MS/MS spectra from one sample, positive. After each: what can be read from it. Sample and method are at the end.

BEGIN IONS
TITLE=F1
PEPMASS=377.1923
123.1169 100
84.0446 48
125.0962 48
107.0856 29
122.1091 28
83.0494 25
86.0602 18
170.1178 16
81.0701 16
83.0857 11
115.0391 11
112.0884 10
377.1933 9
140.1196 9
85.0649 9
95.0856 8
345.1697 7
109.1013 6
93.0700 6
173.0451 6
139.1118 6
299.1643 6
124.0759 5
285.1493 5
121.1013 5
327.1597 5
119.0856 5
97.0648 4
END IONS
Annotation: Formula candidates: C16H29N2O8+, score 0.51. Assuming C16H29N2O8+: fragment formulas: 173.0451 C7H9O5+, 170.1178 C9H16NO2+, 139.1118 C9H15O+, 125.0962 C8H13O+, 124.0759 C7H10NO+, 123.1169 C9H15+, 121.1013 C9H13+, 119.0856 C9H11+, 115.0391 C5H7O3+, 109.1013 C8H13+, 107.0856 C8H11+, 97.0648 C6H9O+, 95.0856 C7H11+, 93.0700 C7H9+, 86.0602 C4H8NO+, 85.0649 C5H9O+, 84.0446 C4H6NO+, 83.0857 C6H11+, 83.0494 C5H7O+, 81.0701 C6H9+. Elutes at 9.7 min.

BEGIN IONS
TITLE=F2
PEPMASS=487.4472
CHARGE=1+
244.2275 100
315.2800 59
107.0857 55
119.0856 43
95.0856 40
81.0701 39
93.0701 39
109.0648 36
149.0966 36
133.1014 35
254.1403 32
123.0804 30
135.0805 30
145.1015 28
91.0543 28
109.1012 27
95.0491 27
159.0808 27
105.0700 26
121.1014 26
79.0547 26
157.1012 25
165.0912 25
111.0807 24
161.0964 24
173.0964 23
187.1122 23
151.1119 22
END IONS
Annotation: Possibly a dimer of the ion at 244.2275. Formula candidates: C28H59N2O4+, score 0.64. Assuming C28H59N2O4+: main product ions: 244.2275 C14H30NO2+, 187.1122 C13H15O+, 173.0964 C12H13O+, 165.0912 C10H13O2+, 161.0964 C11H13O+, 159.0808 C11H11O+, 157.1012 C12H13+, 151.1119 C10H15O+, 149.0966 C10H13O+, 145.1015 C11H13+, 135.0805 C9H11O+, 133.1014 C10H13+, 123.0804 C8H11O+, 121.1014 C9H13+, 119.0856 C9H11+, 111.0807 C7H11O+, 109.1012 C8H13+, 109.0648 C7H9O+, 107.0857 C8H11+, 105.0700 C8H9+, 95.0856 C7H11+, 95.0491 C6H7O+, 93.0701 C7H9+, 91.0543 C7H7+, 81.0701 C6H9+, 79.0547 C6H7+. Elutes at 9.7 min.

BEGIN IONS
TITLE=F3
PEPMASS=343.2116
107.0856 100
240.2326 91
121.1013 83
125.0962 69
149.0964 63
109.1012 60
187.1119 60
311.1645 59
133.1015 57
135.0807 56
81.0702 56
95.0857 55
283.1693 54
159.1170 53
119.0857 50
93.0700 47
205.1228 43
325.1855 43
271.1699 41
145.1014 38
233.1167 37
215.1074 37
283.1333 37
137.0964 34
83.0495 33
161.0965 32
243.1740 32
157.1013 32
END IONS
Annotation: Tentative composition C18H31O6+. Confidence 0.68. Elutes at 9.7 min.
Peak assignments: m/z 271.1699 C18H23O2+ (H8O4 lost) | m/z 243.1740 C17H23O+ | m/z 187.1119 C13H15O+ | m/z 161.0965 C11H13O+ | m/z 159.1170 C12H15+ | m/z 157.1013 C12H13+ | m/z 149.0964 C10H13O+ | m/z 145.1014 C11H13+ | m/z 137.0964 C9H13O+ | m/z 135.0807 C9H11O+ | m/z 133.1015 C10H13+ | m/z 125.0962 C8H13O+ | m/z 121.1013 C9H13+ | m/z 119.0857 C9H11+ | m/z 109.1012 C8H13+ | m/z 107.0856 C8H11+ | m/z 95.0857 C7H11+ | m/z 93.0700 C7H9+ | m/z 83.0495 C5H7O+ | m/z 81.0702 C6H9+

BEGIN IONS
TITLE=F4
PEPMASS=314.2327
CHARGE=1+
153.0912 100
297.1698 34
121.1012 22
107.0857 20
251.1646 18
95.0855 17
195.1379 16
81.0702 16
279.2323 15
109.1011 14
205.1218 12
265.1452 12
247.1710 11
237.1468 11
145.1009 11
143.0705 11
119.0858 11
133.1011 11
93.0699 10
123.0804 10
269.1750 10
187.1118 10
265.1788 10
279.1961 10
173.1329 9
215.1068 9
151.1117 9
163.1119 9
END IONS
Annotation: Tentative composition C17H32NO4+. Confidence 0.90. Elutes at 9.7 min.
Peak assignments: m/z 279.1961 C17H27O3+ (H2O + NH3 lost) | m/z 269.1750 C15H25O4+ (C2H7N lost) | m/z 251.1646 C15H23O3+ (C2H9NO lost) | m/z 195.1379 C12H19O2+ | m/z 163.1119 C11H15O+ | m/z 153.0912 C9H13O2+ | m/z 151.1117 C10H15O+ | m/z 145.1009 C11H13+ | m/z 143.0705 C7H11O3+ | m/z 133.1011 C10H13+ | m/z 123.0804 C8H11O+ | m/z 121.1012 C9H13+ | m/z 119.0858 C9H11+ | m/z 109.1011 C8H13+ | m/z 107.0857 C8H11+ | m/z 95.0855 C7H11+ | m/z 93.0699 C7H9+ | m/z 81.0702 C6H9+

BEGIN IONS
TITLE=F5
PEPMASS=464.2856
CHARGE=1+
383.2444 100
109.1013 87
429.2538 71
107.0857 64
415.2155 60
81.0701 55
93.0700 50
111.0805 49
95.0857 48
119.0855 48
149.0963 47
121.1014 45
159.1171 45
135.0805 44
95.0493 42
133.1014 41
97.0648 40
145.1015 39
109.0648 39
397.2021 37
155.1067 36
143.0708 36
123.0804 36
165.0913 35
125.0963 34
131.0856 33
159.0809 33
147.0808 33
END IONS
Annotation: Tentative composition C22H42NO9+. This spectrum alone may not be enough to confirm it. Confidence 0.66. Elutes at 9.8 min.
Chance of each structure for C22H38O9 [M+NH4]+: 0.41 OCCOCCOCCOCCOCCOCCOCCOCCOc1ccccc1 | 0.59 other
Peak assignments: m/z 165.0913 C10H13O2+ | m/z 159.1171 C12H15+ | m/z 159.0809 C11H11O+ | m/z 155.1067 C9H15O2+ | m/z 149.0963 C10H13O+ | m/z 147.0808 C10H11O+ | m/z 145.1015 C11H13+ | m/z 143.0708 C7H11O3+ | m/z 135.0805 C9H11O+ | m/z 133.1014 C10H13+ | m/z 131.0856 C10H11+ | m/z 125.0963 C8H13O+ | m/z 123.0804 C8H11O+ | m/z 121.1014 C9H13+ | m/z 119.0855 C9H11+ | m/z 111.0805 C7H11O+ | m/z 109.1013 C8H13+ | m/z 109.0648 C7H9O+ | m/z 107.0857 C8H11+ | m/z 97.0648 C6H9O+ | m/z 95.0857 C7H11+ | m/z 95.0493 C6H7O+ | m/z 93.0700 C7H9+ | m/z 81.0701 C6H9+

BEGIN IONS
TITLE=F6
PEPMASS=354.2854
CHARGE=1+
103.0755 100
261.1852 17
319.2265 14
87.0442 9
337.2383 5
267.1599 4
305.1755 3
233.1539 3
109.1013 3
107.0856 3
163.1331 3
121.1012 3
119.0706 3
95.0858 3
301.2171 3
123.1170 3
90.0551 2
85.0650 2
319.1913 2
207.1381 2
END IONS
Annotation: Tentative composition C17H40NO6+. This spectrum alone may not be enough to confirm it. Confidence 0.53. Elutes at 9.8 min.
Peak assignments: m/z 103.0755 C5H11O2+ | m/z 87.0442 C4H7O2+

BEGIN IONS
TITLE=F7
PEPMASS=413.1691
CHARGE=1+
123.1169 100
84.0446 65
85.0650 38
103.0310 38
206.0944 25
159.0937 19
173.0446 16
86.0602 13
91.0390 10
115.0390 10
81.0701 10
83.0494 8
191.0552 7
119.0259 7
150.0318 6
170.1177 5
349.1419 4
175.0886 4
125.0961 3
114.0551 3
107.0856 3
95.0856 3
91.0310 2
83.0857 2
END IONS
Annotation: Low-mass fragments fit 173.0446 C7H9O5+, 170.1177 C9H16NO2+, 123.1169 C9H15+, 115.0390 C5H7O3+, 91.0390 C3H7O3+, 86.0602 C4H8NO+, 85.0650 C5H9O+, 84.0446 C4H6NO+, 83.0494 C5H7O+, 81.0701 C6H9+. Elutes at 9.8 min.

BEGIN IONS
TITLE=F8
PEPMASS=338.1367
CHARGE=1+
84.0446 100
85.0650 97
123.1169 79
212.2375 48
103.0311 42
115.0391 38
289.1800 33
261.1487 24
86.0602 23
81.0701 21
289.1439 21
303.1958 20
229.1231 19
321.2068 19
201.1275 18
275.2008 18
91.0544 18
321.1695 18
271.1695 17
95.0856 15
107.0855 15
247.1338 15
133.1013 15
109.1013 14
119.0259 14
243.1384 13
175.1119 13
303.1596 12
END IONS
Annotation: Low-mass fragments fit 133.1013 C10H13+, 123.1169 C9H15+, 115.0391 C5H7O3+, 109.1013 C8H13+, 107.0855 C8H11+, 95.0856 C7H11+, 91.0544 C7H7+, 86.0602 C4H8NO+, 85.0650 C5H9O+, 84.0446 C4H6NO+, 81.0701 C6H9+. Formula candidates: C13H25NO7P+, score 0.18. Elutes at 9.8 min.

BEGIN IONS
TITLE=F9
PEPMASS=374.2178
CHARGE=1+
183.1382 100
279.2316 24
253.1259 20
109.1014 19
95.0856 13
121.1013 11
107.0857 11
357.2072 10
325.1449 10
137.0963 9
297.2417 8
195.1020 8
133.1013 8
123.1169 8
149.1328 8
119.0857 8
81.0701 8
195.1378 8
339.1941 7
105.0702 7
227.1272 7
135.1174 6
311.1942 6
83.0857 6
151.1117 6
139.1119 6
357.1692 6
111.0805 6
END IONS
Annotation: Low-mass fragments fit 151.1117 C10H15O+, 149.1328 C11H17+, 139.1119 C9H15O+, 137.0963 C9H13O+, 135.1174 C10H15+, 133.1013 C10H13+, 123.1169 C9H15+, 121.1013 C9H13+, 119.0857 C9H11+, 111.0805 C7H11O+, 109.1014 C8H13+, 107.0857 C8H11+, 105.0702 C8H9+, 95.0856 C7H11+, 83.0857 C6H11+, 81.0701 C6H9+. Formula candidates: C19H36NO2S2+, score 0.48; C18H32NO7+, score 0.27. Elutes at 9.9 min.

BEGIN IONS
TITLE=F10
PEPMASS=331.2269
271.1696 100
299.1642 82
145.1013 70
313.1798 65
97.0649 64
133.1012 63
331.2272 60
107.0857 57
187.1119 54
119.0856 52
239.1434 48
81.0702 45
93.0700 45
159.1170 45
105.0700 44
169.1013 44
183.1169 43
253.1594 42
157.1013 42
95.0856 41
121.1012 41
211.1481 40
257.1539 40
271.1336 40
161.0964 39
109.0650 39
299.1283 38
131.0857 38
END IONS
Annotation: C21H31O3+; most likely C21H30O3 as [M+H]+. No structure assigned. Confidence 0.71. Elutes at 10.0 min.
Peak assignments: m/z 331.2272 C21H31O3+ precursor | m/z 271.1696 C18H23O2+ (C3H8O lost) | m/z 257.1539 C17H21O2+ (C4H10O lost) | m/z 253.1594 C18H21O+ (C3H10O2 lost) | m/z 211.1481 C16H19+ | m/z 187.1119 C13H15O+ | m/z 183.1169 C14H15+ | m/z 169.1013 C13H13+ | m/z 161.0964 C11H13O+ | m/z 159.1170 C12H15+ | m/z 157.1013 C12H13+ | m/z 145.1013 C11H13+ | m/z 133.1012 C10H13+ | m/z 131.0857 C10H11+ | m/z 121.1012 C9H13+ | m/z 119.0856 C9H11+ | m/z 109.0650 C7H9O+ | m/z 107.0857 C8H11+ | m/z 105.0700 C8H9+ | m/z 97.0649 C6H9O+ | m/z 95.0856 C7H11+ | m/z 93.0700 C7H9+ | m/z 81.0702 C6H9+

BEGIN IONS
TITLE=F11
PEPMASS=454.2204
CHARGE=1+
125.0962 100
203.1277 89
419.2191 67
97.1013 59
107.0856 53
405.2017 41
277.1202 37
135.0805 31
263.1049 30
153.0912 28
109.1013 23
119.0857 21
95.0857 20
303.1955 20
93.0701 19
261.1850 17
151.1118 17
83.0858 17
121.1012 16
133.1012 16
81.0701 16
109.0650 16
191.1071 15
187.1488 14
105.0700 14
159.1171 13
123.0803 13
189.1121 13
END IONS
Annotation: Low-mass fragments fit 159.1171 C12H15+, 153.0912 C9H13O2+, 151.1118 C10H15O+, 135.0805 C9H11O+, 133.1012 C10H13+, 125.0962 C8H13O+, 123.0803 C8H11O+, 121.1012 C9H13+, 119.0857 C9H11+, 109.1013 C8H13+, 109.0650 C7H9O+, 107.0856 C8H11+, 105.0700 C8H9+, 97.1013 C7H13+, 95.0857 C7H11+, 93.0701 C7H9+, 83.0858 C6H11+, 81.0701 C6H9+. Elutes at 10.2 min.

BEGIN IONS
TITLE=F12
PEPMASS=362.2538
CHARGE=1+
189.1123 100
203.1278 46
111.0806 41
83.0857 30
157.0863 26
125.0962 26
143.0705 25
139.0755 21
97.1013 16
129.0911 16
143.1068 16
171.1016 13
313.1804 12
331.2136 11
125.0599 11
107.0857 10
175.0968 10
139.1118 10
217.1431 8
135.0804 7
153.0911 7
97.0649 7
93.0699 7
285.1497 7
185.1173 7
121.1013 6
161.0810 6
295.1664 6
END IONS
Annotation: C18H36NO6+; most likely C18H32O6 as [M+NH4]+. No structure assigned. Confidence 0.74. Elutes at 10.3 min.
Peak assignments: m/z 217.1431 C11H21O4+ | m/z 203.1278 C10H19O4+ | m/z 189.1123 C9H17O4+ | m/z 185.1173 C10H17O3+ | m/z 175.0968 C8H15O4+ | m/z 171.1016 C9H15O3+ | m/z 161.0810 C7H13O4+ | m/z 157.0863 C8H13O3+ | m/z 153.0911 C9H13O2+ | m/z 143.1068 C8H15O2+ | m/z 143.0705 C7H11O3+ | m/z 139.1118 C9H15O+ | m/z 139.0755 C8H11O2+ | m/z 135.0804 C9H11O+ | m/z 129.0911 C7H13O2+ | m/z 125.0962 C8H13O+ | m/z 125.0599 C7H9O2+ | m/z 121.1013 C9H13+ | m/z 111.0806 C7H11O+ | m/z 107.0857 C8H11+ | m/z 97.1013 C7H13+ | m/z 97.0649 C6H9O+ | m/z 93.0699 C7H9+ | m/z 83.0857 C6H11+

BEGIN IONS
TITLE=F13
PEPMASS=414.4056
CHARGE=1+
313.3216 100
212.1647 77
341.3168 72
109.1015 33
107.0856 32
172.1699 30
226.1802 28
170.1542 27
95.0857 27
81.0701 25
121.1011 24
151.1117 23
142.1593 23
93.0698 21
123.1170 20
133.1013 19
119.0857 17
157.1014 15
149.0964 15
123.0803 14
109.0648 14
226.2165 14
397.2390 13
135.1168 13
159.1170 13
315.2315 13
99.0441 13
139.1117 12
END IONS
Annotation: Low-mass fragments fit 172.1699 C10H22NO+, 170.1542 C10H20NO+, 159.1170 C12H15+, 157.1014 C12H13+, 151.1117 C10H15O+, 149.0964 C10H13O+, 142.1593 C9H20N+, 139.1117 C9H15O+, 135.1168 C10H15+, 133.1013 C10H13+, 123.1170 C9H15+, 123.0803 C8H11O+, 121.1011 C9H13+, 119.0857 C9H11+, 109.1015 C8H13+, 109.0648 C7H9O+, 107.0856 C8H11+, 99.0441 C5H7O2+, 95.0857 C7H11+, 93.0698 C7H9+, 81.0701 C6H9+. Formula candidates: C24H52N3O2+, score 0.30. Elutes at 10.4 min.

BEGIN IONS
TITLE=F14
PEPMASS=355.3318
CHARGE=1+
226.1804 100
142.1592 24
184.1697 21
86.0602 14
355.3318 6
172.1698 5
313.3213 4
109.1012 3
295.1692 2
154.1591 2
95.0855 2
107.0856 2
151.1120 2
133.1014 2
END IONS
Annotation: C21H43N2O2+; most likely C21H42N2O2 as [M+H]+. No structure assigned. Confidence 0.90. Elutes at 10.5 min.
Peak assignments: m/z 355.3318 C21H43N2O2+ precursor | m/z 226.1804 C13H24NO2+ | m/z 184.1697 C11H22NO+ | m/z 172.1698 C10H22NO+ | m/z 142.1592 C9H20N+ | m/z 86.0602 C4H8NO+

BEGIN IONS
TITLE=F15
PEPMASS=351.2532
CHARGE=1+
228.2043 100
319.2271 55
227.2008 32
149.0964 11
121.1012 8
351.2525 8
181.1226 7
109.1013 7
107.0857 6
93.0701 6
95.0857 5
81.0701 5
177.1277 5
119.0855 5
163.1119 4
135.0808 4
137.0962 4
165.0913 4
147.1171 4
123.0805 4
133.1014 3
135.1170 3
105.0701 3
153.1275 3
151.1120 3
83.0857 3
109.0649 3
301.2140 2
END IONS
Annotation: C21H35O4+; most likely C21H34O4 as [M+H]+. No structure assigned. Much of the strong signal is not assigned to this ion. Elutes at 10.5 min.

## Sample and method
Source given for the study: Ocean Environmental Samples
Mass spectrometer: Q Exactive
Sample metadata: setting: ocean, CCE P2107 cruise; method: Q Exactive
Title: 220420 CCEP2107JA EnvMetabOrbi
Repository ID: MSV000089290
